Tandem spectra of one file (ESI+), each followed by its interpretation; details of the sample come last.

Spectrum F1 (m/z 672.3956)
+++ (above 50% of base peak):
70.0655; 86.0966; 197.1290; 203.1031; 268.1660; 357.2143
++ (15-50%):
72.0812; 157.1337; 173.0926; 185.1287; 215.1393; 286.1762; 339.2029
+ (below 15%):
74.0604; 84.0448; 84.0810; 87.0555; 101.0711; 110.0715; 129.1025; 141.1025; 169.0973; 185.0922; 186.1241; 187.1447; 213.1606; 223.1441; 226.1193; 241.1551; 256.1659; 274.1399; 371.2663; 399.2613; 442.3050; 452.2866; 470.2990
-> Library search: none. No formula scored well. Fragments with one fitting formula: 173.0926 C7H13N2O3+, 169.0973 C8H13N2O2+, 157.1337 C8H17N2O+, 141.1025 C7H13N2O+, 129.1025 C6H13N2O+, 110.0715 C5H8N3+, 101.0711 C4H9N2O+, 87.0555 C3H7N2O+, 86.0966 C5H12N+, 84.0810 C5H10N+, 84.0448 C4H6NO+, 74.0604 C3H8NO+, 72.0812 C4H10N+, 70.0655 C4H8N+. Commonly read as 86.0966 (leucine or isoleucine immonium), 70.0655 (proline immonium), though other structures fit. RT 151 s.

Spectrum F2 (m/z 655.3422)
+++ (above 50% of base peak):
70.0656 [C4H8N+]; 86.0966 [C5H12N+]; 199.1081 [C9H15N2O3+]; 229.0937 [C8H13N4O4+]
++ (15-50%):
72.0812 [C4H10N+]; 110.0714 [C5H8N3+]; 116.0707 [C5H10NO2+]; 129.1025 [C6H13N2O+]; 136.0761 [C8H10NO+]; 171.1133 [C8H15N2O2+]; 184.0715 [C7H10N3O3+]; 212.0672; 314.1710 [C14H24N3O5+]; 342.1787
+ (below 15%):
84.0447 [C4H6NO+]; 84.0810 [C5H10N+]; 87.0554 [C3H7N2O+]; 101.0712 [C4H9N2O+]; 102.0551; 169.0612; 169.0976 [C8H13N2O2+]; 173.1288 [C8H17N2O2+]; 183.1498 [C10H19N2O+]; 185.0924 [C8H13N2O3+]; 186.0880; 187.1077; 195.0404 [C8H7N2O4+]; 201.0983 [C7H13N4O3+]; 201.1234 [C9H17N2O3+]; 211.1448 [C11H19N2O2+]; 215.1394; 217.1189 [C9H17N2O4+]; 227.1026 [C10H15N2O4+]; 296.1624 [C15H18N7+]; 308.1258; 325.1508
-> Tentative composition C28H47N8O10+. Estimated probability 0.75. RT 152 s.

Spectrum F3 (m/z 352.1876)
+++ (above 50% of base peak):
72.0812 [C4H10N+]; 86.0966 [C5H12N+]; 159.1131 [C7H15N2O2+ loss of C10H11NO3]
++ (15-50%):
70.0656 [C4H8N+]; 84.0810 [C5H10N+]; 110.0714 [C5H8N3+]; 120.0809 [C8H10N+]; 129.1024 [C6H13N2O+]; 136.0760 [C8H10NO+]; 166.0865 [C9H12NO2+ loss of C8H14N2O3]; 187.1082 [C8H15N2O3+ loss of C9H11NO2]; 239.1368
+ (below 15%):
56.0501 [C3H6N+]; 60.0450 [C2H6NO+]; 69.0702; 74.0604 [C3H8NO+]; 84.0446 [C4H6NO+]; 87.0555 [C3H7N2O+]; 87.1000; 102.0552 [C4H8NO2+]; 114.0917 [C6H12NO+]; 120.0668; 121.0842; 130.0652 [C9H8N+]; 130.0864 [C6H12NO2+]; 132.1021 [C6H14NO2+]; 140.0688; 143.1184 [C7H15N2O+]; 147.1136 [C6H15N2O2+]; 150.0529; 154.0843; 156.0768; 201.1236; 221.0925 [C11H13N2O3+ loss of C6H13NO2]; 253.1174; 253.1526
-> [M+H]+ of C17H25N3O5; a weak lead is Val-Ser-Phe, CC(C)C(N)C(=O)NC(CO)C(=O)NC(Cc1ccccc1)C(=O)O or something close to it. Estimated probability 0.68. RT 149 s.
Chance of each structure for C17H25N3O5 [M+H]+: Val-Ser-Phe, CC(C)C(N)C(=O)NC(CO)C(=O)NC(Cc1ccccc1)C(=O)O, p=0.68; Ser-Val-Phe, CC(C)C(NC(=O)C(N)CO)C(=O)NC(Cc1ccccc1)C(=O)O, p=0.04; something else, p=0.28

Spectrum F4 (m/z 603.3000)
+++ (above 50% of base peak):
70.0656 [C4H8N+]; 86.0967 [C5H12N+]
++ (15-50%):
72.0812 [C4H10N+]; 84.0810 [C5H10N+]; 102.0552 [C4H8NO2+]; 129.1025 [C6H13N2O+]; 143.1182 [C7H15N2O+]; 171.1132 [C8H15N2O2+]; 201.1239 [C9H17N2O3+]; 213.0879; 362.1409 [C10H24N3O11+]
+ (below 15%):
74.0604 [C3H8NO+]; 84.0446 [C4H6NO+]; 87.0557 [C3H7N2O+]; 87.1000; 101.0711 [C4H9N2O+]; 104.0531; 110.0716 [C5H8N3+]; 118.0865 [C5H12NO2+]; 120.0809 [C8H10N+]; 129.0662 [C5H9N2O2+]; 136.0761 [C8H10NO+]; 141.1023 [C7H13N2O+]; 147.0767 [C5H11N2O3+]; 183.1132 [C9H15N2O2+]; 185.0932 [C8H13N2O3+]; 187.1082 [C8H15N2O3+]; 197.1291 [C10H17N2O2+]; 215.1399 [C10H19N2O3+]; 228.1351 [C10H18N3O3+]; 229.1190; 243.1349; 244.0936 [C9H14N3O5+]; 245.0777; 258.1085 [C10H16N3O5+]; 302.1350 [C12H20N3O6+]
-> Tentative composition C25H43N6O11+. This spectrum alone may not be enough to confirm it. Estimated probability 0.59. RT 148 s.

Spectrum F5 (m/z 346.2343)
+++ (above 50% of base peak):
187.1445 [C9H19N2O2+ loss of C7H13NO3]
++ (15-50%):
86.0966 [C5H12N+]; 101.0712 [C4H9N2O+]; 215.1395 [C10H19N2O3+ loss of C6H13NO2]
+ (below 15%):
56.0501; 70.0655 [C4H8N+]; 72.0812 [C4H10N+]; 74.0604 [C3H8NO+]; 84.0447 [C4H6NO+]; 84.0810 [C5H10N+]; 110.0715; 120.0811 [C8H10N+]; 129.1025 [C6H13N2O+]; 142.1230 [C8H16NO+]; 143.1180 [C7H15N2O+]; 171.0764; 188.1480; 219.0805
-> [M+H]+ of C16H31N3O5; a weak lead is Thr-Leu-Ile, CCC(C)C(NC(=O)C(CC(C)C)NC(=O)C(N)C(C)O)C(=O)O or something close to it. Estimated probability 0.52. RT 152 s.
Chance of each structure for C16H31N3O5 [M+H]+: Thr-Ile-Ile, CCC(C)C(NC(=O)C(NC(=O)C(N)C(C)O)C(C)CC)C(=O)O, p=0.13; Thr-Ile-Leu, CCC(C)C(NC(=O)C(N)C(C)O)C(=O)NC(CC(C)C)C(=O)O, p=0.07; Thr-Leu-Ile, CCC(C)C(NC(=O)C(CC(C)C)NC(=O)C(N)C(C)O)C(=O)O, p=0.05; something else, p=0.75

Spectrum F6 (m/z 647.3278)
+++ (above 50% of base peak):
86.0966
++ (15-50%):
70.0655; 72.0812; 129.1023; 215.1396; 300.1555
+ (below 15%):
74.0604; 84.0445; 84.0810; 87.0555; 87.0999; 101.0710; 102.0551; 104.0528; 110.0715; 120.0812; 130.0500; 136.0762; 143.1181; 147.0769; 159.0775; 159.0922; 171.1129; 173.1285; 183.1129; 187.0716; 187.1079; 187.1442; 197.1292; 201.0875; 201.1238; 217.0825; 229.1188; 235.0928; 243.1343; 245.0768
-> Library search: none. No formula scored well. Fragments with one fitting formula: 173.1285 C8H17N2O2+, 171.1129 C8H15N2O2+, 159.0922 C10H11N2+, 143.1181 C7H15N2O+, 136.0762 C8H10NO+, 129.1023 C6H13N2O+, 110.0715 C5H8N3+, 102.0551 C4H8NO2+, 101.0710 C4H9N2O+, 87.0555 C3H7N2O+, 86.0966 C5H12N+, 84.0810 C5H10N+, 84.0445 C4H6NO+, 74.0604 C3H8NO+, 72.0812 C4H10N+, 70.0655 C4H8N+. Commonly read as 86.0966 (leucine or isoleucine immonium), 70.0655 (proline immonium), though other structures fit. RT 148 s.

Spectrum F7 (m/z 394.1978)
+++ (above 50% of base peak):
72.0812 [C4H10N+]; 86.0967 [C5H12N+]
++ (15-50%):
70.0656 [C4H8N+]; 84.0446 [C4H6NO+]; 84.0810 [C5H10N+]; 102.0551 [C4H8NO2+]; 110.0714 [C5H8N3+]; 120.0810 [C8H10N+]; 129.1024 [C6H13N2O+]; 201.1237 [C9H17N2O3+ loss of C10H11NO3]; 229.1190 [C10H17N2O4+ loss of C9H11NO2]
+ (below 15%):
55.0548 [C4H7+]; 56.0501 [C3H6N+]; 60.0449; 69.0703; 73.0845; 74.0604; 87.0556 [C3H7N2O+]; 87.0999; 101.0712; 104.0531; 116.0709; 130.0863; 136.0760 [C8H10NO+]; 143.1184 [C7H15N2O+]; 147.1130 [C6H15N2O2+]; 159.0921; 166.0866 [C9H12NO2+]; 170.0599; 173.1289 [C8H17N2O2+]; 175.1189; 183.1133 [C9H15N2O2+]; 231.1133 [C13H15N2O2+ loss of C6H13NO4]; 249.1597; 277.1187 [C14H17N2O4+ loss of C5H11NO2]; 282.1435
-> [M+H]+ of C19H27N3O6; a weak lead is Val-Glu-Phe, CC(C)C(N)C(=O)NC(CCC(=O)O)C(=O)NC(Cc1ccccc1)C(=O)O or something close to it. Estimated probability 0.68. RT 154 s.
Chance of each structure for C19H27N3O6 [M+H]+: Val-Glu-Phe, CC(C)C(N)C(=O)NC(CCC(=O)O)C(=O)NC(Cc1ccccc1)C(=O)O, p=0.68; something else, p=0.32

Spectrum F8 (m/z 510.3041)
+++ (above 50% of base peak):
110.0715 [C5H8N3+]; 223.1559 [C11H19N4O+]; 251.1506 [C12H19N4O2+]
++ (15-50%):
70.0655 [C4H8N+]; 86.0966 [C5H12N+]; 178.1342 [C10H16N3+]; 242.1503 [C11H20N3O3+]; 361.1991 [C17H25N6O3+ loss of C6H15NO3]; 510.3069 [C23H40N7O6+ precursor]
+ (below 15%):
56.0499; 72.0812 [C4H10N+]; 74.0605; 83.0606; 84.0446 [C4H6NO+]; 84.0809 [C5H10N+]; 101.0710; 102.0555; 104.0531; 111.0748; 120.0809 [C8H10N+]; 129.1024 [C6H13N2O+]; 131.1182 [C6H15N2O+]; 132.1022; 136.0761 [C8H10NO+]; 138.0664 [C6H8N3O+]; 156.0765; 166.0617; 197.1289 [C10H17N2O2+]; 206.1292 [C11H16N3O+]; 225.1233; 243.1339 [C11H19N2O4+]; 252.1538; 260.1610 [C11H22N3O4+]; 344.1745; 379.2107; 492.2967
-> Ion C23H40N7O6+, likely [M+H]+ of C23H39N7O6; structure open. Estimated probability 0.76. RT 149 s.

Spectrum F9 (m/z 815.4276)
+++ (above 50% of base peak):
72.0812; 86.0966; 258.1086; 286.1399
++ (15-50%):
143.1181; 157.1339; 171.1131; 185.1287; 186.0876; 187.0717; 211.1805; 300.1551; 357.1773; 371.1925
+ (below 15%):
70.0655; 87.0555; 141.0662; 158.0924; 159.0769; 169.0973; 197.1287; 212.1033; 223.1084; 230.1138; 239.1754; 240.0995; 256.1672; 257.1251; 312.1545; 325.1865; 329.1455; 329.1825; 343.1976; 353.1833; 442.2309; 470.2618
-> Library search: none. No formula scored well. Fragments with one fitting formula: 171.1131 C8H15N2O2+, 169.0973 C8H13N2O2+, 159.0769 C6H11N2O3+, 158.0924 C6H12N3O2+, 157.1339 C8H17N2O+, 143.1181 C7H15N2O+, 141.0662 C6H9N2O2+, 87.0555 C3H7N2O+, 86.0966 C5H12N+, 72.0812 C4H10N+, 70.0655 C4H8N+. Commonly read as 86.0966 (leucine or isoleucine immonium), though other structures fit. RT 149 s.

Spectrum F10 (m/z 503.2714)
+++ (above 50% of base peak):
86.0966 [C5H12N+]
++ (15-50%):
70.0656 [C4H8N+]; 72.0812 [C4H10N+]; 84.0810 [C5H10N+]; 129.1024 [C6H13N2O+]; 132.1022 [C6H14NO2+]; 197.1289 [C10H17N2O2+]; 215.1397 [C10H19N2O3+]; 243.1343 [C11H19N2O4+]
+ (below 15%):
56.0500; 60.0449; 74.0604 [C3H8NO+]; 84.0447 [C4H6NO+]; 87.0556; 87.0999; 101.0711 [C4H9N2O+]; 102.0552 [C4H8NO2+]; 110.0715 [C5H8N3+]; 120.0810 [C8H10N+]; 129.0661; 130.0868; 136.0760 [C8H10NO+]; 143.1182 [C7H15N2O+]; 147.1131; 157.1339; 159.0921; 171.1131 [C8H15N2O2+]; 173.1297; 185.1287; 187.1083 [C8H15N2O3+]; 187.1442; 201.1243 [C9H17N2O3+]; 229.1196; 244.1364; 261.1440 [C11H21N2O5+]; 372.1785
-> Ion C22H39N4O9+, likely [M+H]+ of C22H38N4O9; structure open. Estimated probability 0.74. RT 154 s.
Chance of each structure for C22H38N4O9 [M+H]+: CC(C)CC(N)C(=O)NC(CCC(=O)O)C(=O)NC(CCC(=O)O)C(=O)NC(CC(C)C)C(=O)O, p=0.13; something else, p=0.87

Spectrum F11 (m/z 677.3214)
+++ (above 50% of base peak):
70.0655 [C4H8N+]; 86.0966 [C5H12N+]; 279.1343
++ (15-50%):
72.0811 [C4H10N+]; 84.0810 [C5H10N+]; 129.1026 [C6H13N2O+]; 185.0928 [C8H13N2O3+]; 201.1238 [C9H17N2O3+]; 677.3254 [C28H46N8NaO10+ precursor]
+ (below 15%):
74.0605 [C3H8NO+]; 84.0446 [C4H6NO+]; 87.0556; 101.0712 [C4H9N2O+]; 102.0551 [C4H8NO2+]; 104.0531; 110.0714 [C5H8N3+]; 120.0811 [C8H10N+]; 124.0870 [C6H10N3+]; 136.0759 [C8H10NO+]; 147.1132; 153.1025; 157.0975 [C7H13N2O2+]; 157.1345; 167.0817 [C8H11N2O2+]; 173.1291 [C8H17N2O2+]; 187.1083 [C8H15N2O3+]; 187.1442 [C9H19N2O2+]; 195.0762 [C9H11N2O3+]; 201.1066; 213.0878; 215.1398 [C10H19N2O3+]; 223.0803; 243.1345; 251.0749; 336.1659; 463.2188
-> Tentative composition C28H46N8NaO10+. Another ion of the same compound would help confirm this. Estimated probability 0.64. RT 151 s.

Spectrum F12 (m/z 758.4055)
+++ (above 50% of base peak):
86.0967 [C5H12N+]; 243.1346 [C11H19N2O4+]
++ (15-50%):
70.0656 [C4H8N+]; 185.1287 [C9H17N2O2+]; 215.1394 [C10H19N2O3+]; 243.1093 [C9H15N4O4+]; 314.1442 [C11H24NO9+]
+ (below 15%):
84.0446 [C4H6NO+]; 84.0810 [C5H10N+]; 87.0556 [C3H7N2O+]; 87.1001; 101.0711; 102.0549 [C4H8NO2+]; 127.0502; 129.0660 [C5H9N2O2+]; 129.1024 [C6H13N2O+]; 141.0660 [C6H9N2O2+]; 143.1180; 157.1338 [C8H17N2O+]; 158.0925 [C6H12N3O2+]; 161.0926 [C6H13N2O3+]; 172.0722 [C6H10N3O3+]; 183.1123 [C9H15N2O2+]; 186.0874 [C7H12N3O3+]; 197.1292 [C10H17N2O2+]; 198.0876 [C8H12N3O3+]; 242.1491; 258.1088 [C10H16N3O5+]; 269.1248 [C11H17N4O4+]; 269.1505; 286.1515 [C11H20N5O4+]; 295.1298; 297.1195; 311.1690; 356.2238 [C22H30NO3+]; 581.2934
-> Ion C32H56N9O12+, likely [M+H]+ of C32H55N9O12; structure open. Estimated probability 0.85. RT 156 s.

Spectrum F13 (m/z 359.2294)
+++ (above 50% of base peak):
86.0966 [C5H12N+]; 200.1397 [C9H18N3O2+ loss of C7H13NO3]
++ (15-50%):
70.0655 [C4H8N+]; 155.1181 [C8H15N2O+]; 183.1131 [C9H15N2O2+ loss of C7H16N2O3]
+ (below 15%):
60.0449; 69.0703; 72.0812 [C4H10N+]; 84.0445; 84.0810 [C5H10N+]; 87.0555 [C3H7N2O+]; 87.0999; 88.0395; 98.0239; 110.0715 [C5H8N3+]; 116.0707; 120.0810 [C8H10N+]; 129.1024 [C6H13N2O+]; 130.0865; 132.1021 [C6H14NO2+]; 141.1024 [C7H13N2O+]; 143.1182 [C7H15N2O+]; 147.1130; 166.0865; 171.1131; 189.1237 [C8H17N2O3+ loss of C8H14N2O2]; 201.1235; 201.1429; 228.1347 [C10H18N3O3+ loss of C6H13NO2]; 325.1758
-> [M+H]+ of C16H30N4O5; a weak lead is Asn-Leu-Ile, CCC(C)C(NC(=O)C(CC(C)C)NC(=O)C(N)CC(N)=O)C(=O)O or something close to it. Estimated probability 0.52. RT 155 s.

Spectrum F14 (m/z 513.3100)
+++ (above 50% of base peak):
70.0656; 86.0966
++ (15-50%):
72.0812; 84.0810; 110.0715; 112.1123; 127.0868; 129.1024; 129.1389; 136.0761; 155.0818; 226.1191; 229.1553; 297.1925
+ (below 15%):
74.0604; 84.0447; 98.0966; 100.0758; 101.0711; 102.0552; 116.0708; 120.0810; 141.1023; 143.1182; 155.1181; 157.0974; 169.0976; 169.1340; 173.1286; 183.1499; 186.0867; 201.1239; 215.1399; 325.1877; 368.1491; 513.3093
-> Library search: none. Tentative formulas, best first: C25H45N4O5S+ (score 0.14, explains 100%). Fragments with one fitting formula: 173.1286 C8H17N2O2+, 169.1340 C9H17N2O+, 169.0976 C8H13N2O2+, 157.0974 C7H13N2O2+, 155.1181 C8H15N2O+, 155.0818 C7H11N2O2+, 143.1182 C7H15N2O+, 141.1023 C7H13N2O+, 136.0761 C8H10NO+, 129.1389 C7H17N2+, 129.1024 C6H13N2O+, 127.0868 C6H11N2O+, 120.0810 C8H10N+, 116.0708 C5H10NO2+, 112.1123 C7H14N+, 110.0715 C5H8N3+, 102.0552 C4H8NO2+, 101.0711 C4H9N2O+, 100.0758 C5H10NO+, 98.0966 C6H12N+, 86.0966 C5H12N+, 84.0810 C5H10N+, 84.0447 C4H6NO+, 74.0604 C3H8NO+, 72.0812 C4H10N+, 70.0656 C4H8N+. Commonly read as 136.0761 (tyrosine immonium), 110.0715 (histidine immonium), 86.0966 (leucine or isoleucine immonium), though other structures fit. RT 158 s.

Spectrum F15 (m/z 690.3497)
+++ (above 50% of base peak):
70.0655 [C4H8N+]; 86.0966 [C5H12N+]
++ (15-50%):
72.0812 [C4H10N+]; 84.0446 [C4H6NO+]; 84.0811 [C5H10N+]; 129.1026 [C6H13N2O+]; 143.1176 [C7H15N2O+]; 157.1343 [C8H17N2O+]; 185.1288 [C9H17N2O2+]; 435.1914 [C17H31N4O7S+]
+ (below 15%):
71.0689; 74.0603 [C3H8NO+]; 87.0554 [C3H7N2O+]; 87.1001; 101.0711 [C4H9N2O+]; 102.0550 [C4H8NO2+]; 110.0715 [C5H8N3+]; 130.0500 [C5H8NO3+]; 150.0589 [C5H12NO2S+]; 155.0818 [C7H11N2O2+]; 157.0975 [C7H13N2O2+]; 167.0818 [C8H11N2O2+]; 169.0977 [C8H13N2O2+]; 173.1288 [C8H17N2O2+]; 183.1133 [C9H15N2O2+]; 185.0921 [C8H13N2O3+]; 189.0879; 190.0537 [C7H12NO3S+]; 200.1391 [C9H18N3O2+]; 201.1234 [C9H17N2O3+]; 211.1808 [C12H23N2O+]; 215.1400 [C10H19N2O3+]; 216.0990; 244.0924 [C9H14N3O5+]; 251.1058 [C9H19N2O4S+]; 268.1292 [C12H18N3O4+]
-> Ion C29H52N7O10S+, likely [M+H]+ of C29H51N7O10S; structure open. This scan alone may not settle the call. Estimated probability 0.89. RT 155 s.

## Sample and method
Organism or sample type: Mus musculus
Acquired on: Q Exactive
Sample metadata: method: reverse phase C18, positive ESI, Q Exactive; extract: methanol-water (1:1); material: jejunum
Study: ABX 3D Mouse Plates 1-16
Accession: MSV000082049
